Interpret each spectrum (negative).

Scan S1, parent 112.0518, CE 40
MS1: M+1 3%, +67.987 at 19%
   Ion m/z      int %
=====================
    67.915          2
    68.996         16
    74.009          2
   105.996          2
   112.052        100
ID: Tentative composition C4H6N3O-. Elutes at 0.5 min.

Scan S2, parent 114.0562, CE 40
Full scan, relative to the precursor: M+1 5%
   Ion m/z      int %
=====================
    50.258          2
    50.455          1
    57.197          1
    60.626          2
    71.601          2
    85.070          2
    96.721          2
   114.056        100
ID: Tentative composition C5H8NO2-. This scan alone may not settle the call. Elutes at 0.5 min.

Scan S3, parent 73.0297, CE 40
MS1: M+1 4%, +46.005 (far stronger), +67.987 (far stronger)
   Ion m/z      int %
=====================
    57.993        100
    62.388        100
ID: Tentative composition C3H5O2-. This scan alone may not settle the call. Much of the strong signal is not assigned to this ion. Elutes at 0.5 min.

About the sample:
Sample origin: Mus musculus
Instrument: Thermo Q Exactive Plus Orbitrap
Run details: material: bone marrow-derived macrophages; dose: 20 ng/mL; time: 16 hours; genotype: wild type; treatment: IL-4; chromatography: HILIC; XBridge Amide (100 x 4.6mm, 3.5um)
Study: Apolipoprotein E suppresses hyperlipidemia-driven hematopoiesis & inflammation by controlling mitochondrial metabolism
